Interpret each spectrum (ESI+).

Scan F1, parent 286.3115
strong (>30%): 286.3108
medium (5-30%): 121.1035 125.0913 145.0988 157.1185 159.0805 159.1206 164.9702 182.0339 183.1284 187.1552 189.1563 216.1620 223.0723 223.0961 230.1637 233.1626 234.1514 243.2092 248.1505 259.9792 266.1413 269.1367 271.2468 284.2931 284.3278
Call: Ion formula probably C18H40NO+. A better scan would help confirm this. RT 7.3 min.

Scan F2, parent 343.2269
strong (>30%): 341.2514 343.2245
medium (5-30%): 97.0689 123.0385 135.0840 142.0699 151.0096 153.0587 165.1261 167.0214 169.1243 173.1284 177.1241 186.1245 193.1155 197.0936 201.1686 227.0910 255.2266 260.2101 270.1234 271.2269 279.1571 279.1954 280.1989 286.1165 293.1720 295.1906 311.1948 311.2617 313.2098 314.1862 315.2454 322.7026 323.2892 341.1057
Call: Ion formula probably C20H32NaO3+. Another ion of the same compound would help confirm this. RT 7.5 min.

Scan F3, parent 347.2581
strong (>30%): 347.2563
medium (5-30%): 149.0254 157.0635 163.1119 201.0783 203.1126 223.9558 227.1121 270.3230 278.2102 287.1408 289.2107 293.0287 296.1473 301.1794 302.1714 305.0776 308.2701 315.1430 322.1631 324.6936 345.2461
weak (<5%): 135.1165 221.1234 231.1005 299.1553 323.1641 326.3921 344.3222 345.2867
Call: Ion formula probably C22H35O3+. Another ion of the same compound would help confirm this. RT 7.7 min.

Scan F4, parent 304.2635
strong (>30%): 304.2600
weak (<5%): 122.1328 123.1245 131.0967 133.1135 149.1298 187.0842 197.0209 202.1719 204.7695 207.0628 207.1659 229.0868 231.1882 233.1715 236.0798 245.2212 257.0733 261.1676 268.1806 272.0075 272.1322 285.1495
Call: Ion formula probably C18H35NNaO+. Another ion of the same compound would help confirm this. RT 7.9 min.

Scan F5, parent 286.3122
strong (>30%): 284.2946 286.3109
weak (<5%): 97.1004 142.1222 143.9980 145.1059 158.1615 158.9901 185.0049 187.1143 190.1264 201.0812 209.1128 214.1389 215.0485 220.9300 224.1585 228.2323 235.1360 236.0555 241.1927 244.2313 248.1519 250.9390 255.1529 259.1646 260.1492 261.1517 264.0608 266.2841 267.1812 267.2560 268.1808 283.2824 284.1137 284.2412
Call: The ion is C18H40NO+. A better scan would help confirm this. RT 8.9 min.

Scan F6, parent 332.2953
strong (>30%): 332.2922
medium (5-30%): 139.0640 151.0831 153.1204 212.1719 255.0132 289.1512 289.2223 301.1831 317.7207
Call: Ion formula probably C20H39NNaO+. Another ion of the same compound would help confirm this. RT 9.1 min.

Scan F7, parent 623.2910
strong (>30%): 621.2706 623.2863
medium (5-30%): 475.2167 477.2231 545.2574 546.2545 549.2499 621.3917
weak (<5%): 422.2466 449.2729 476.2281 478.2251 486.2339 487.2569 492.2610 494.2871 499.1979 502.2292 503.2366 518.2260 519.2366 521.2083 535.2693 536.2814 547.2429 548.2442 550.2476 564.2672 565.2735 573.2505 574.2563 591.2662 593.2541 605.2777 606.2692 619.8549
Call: Ion formula probably C36H39N4O6+. A better scan would help confirm this. RT 9.2 min.

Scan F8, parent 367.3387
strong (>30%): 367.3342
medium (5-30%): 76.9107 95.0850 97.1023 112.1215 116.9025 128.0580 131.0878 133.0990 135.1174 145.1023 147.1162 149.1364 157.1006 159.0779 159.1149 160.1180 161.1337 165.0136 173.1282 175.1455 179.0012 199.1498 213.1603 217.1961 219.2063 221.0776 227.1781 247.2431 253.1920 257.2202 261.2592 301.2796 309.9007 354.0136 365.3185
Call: Ion formula probably C27H43+. A better scan would help confirm this. RT 9.2 min.

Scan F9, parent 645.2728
strong (>30%): 585.2457 [C34H34N4NaO4+ (C2H4O2 lost)] 645.2690 [precursor]
medium (5-30%): 121.1055 137.0223 139.0731 151.0706 [C4H11N2O4+] 155.0842 182.1625 [C8H21N3Na+] 189.1751 229.0174 [C4H6N4NaO6+] 239.1844 270.1069 281.0721 288.9138 334.1499 342.1575 361.2054 399.2369 430.8448 461.3028 484.1678 499.1989 500.2290 508.1971 514.2315 537.2286 538.2322 539.1807 [C34H28NaO5+ (C2H10N4O lost)] 541.2641 548.2784 586.2484 587.2598 603.2958 613.2913 627.2591 [C36H36N4NaO5+ (H2O lost)] 643.4259
Call: Ion formula probably C36H38N4NaO6+. Another ion of the same compound would help confirm this. RT 9.3 min.

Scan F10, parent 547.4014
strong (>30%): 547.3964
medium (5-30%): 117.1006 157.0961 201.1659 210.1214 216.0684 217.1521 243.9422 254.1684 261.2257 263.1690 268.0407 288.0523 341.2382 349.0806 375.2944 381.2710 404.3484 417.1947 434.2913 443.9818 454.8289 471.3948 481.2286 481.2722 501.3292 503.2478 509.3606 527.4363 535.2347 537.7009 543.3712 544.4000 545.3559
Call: Ion formula probably C33H55O6+. A better scan would help confirm this. RT 9.7 min.

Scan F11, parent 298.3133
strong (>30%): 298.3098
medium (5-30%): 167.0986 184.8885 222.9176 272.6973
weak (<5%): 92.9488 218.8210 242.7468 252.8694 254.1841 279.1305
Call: Ion formula probably C19H40NO+. A better scan would help confirm this. RT 9.8 min.

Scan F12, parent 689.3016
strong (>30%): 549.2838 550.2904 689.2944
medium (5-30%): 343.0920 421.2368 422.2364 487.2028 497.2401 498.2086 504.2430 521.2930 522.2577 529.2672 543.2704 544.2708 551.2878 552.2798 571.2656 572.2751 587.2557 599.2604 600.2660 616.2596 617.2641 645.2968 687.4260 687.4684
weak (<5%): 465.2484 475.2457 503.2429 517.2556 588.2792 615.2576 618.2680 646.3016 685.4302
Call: Ion formula probably C38H42N4NaO7+. Another ion of the same compound would help confirm this. RT 9.9 min.

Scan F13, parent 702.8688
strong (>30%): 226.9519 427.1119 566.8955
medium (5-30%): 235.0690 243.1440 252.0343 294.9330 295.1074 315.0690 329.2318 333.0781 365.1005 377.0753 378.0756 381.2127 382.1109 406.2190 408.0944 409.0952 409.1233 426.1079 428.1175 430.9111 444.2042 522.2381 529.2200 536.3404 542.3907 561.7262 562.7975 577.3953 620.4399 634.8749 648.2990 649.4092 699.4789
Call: Likely salt cluster ion: C10H6O16F6Na9+. A better scan would help confirm this. RT 10.0 min.

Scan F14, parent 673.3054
strong (>30%): 673.2984 [precursor]
medium (5-30%): 599.2590
weak (<5%): 216.9263 226.9532 243.1253 244.1878 [C13H26NO3+] 276.1725 277.0670 331.9722 379.2450 393.3618 399.0862 457.2019 484.3464 501.2183 525.3716 525.6636 563.9734 584.2781 600.2693 [C37H39NNaO5+ (CH3N3O lost)] 601.2653 602.2816 [C37H41NNaO5+ (CHN3O lost)] 609.2372 626.5622 627.2556 [C36H36N4NaO5+ (C2H6O lost)] 628.1923 628.2465 [C36H35N3NaO6+ (C2H7N lost)] 655.2883 [C38H40N4NaO5+ (H2O lost)] 655.3021 669.3138 669.4760 670.4124 670.4745 671.3590 671.4008 671.4604
Call: Likely formula C38H42N4O6 ([M+Na]+, ion C38H42N4NaO6+). A better scan would help confirm this. RT 10.0 min.

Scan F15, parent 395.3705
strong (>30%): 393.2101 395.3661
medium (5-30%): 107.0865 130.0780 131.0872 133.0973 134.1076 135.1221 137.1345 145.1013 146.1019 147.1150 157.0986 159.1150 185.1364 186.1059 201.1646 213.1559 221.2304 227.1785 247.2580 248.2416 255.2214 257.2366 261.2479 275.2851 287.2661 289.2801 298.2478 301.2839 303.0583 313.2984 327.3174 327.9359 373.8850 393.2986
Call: Ion formula probably C29H47+. A better scan would help confirm this. RT 10.0 min.

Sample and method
Species: Cyanobacteria
MS platform: maXis
Preparation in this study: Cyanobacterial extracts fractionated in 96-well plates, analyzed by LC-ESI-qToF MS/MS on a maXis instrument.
Sample metadata: method: LC-ESI-qToF MS/MS, maXis
Data set: Cyanobacteria
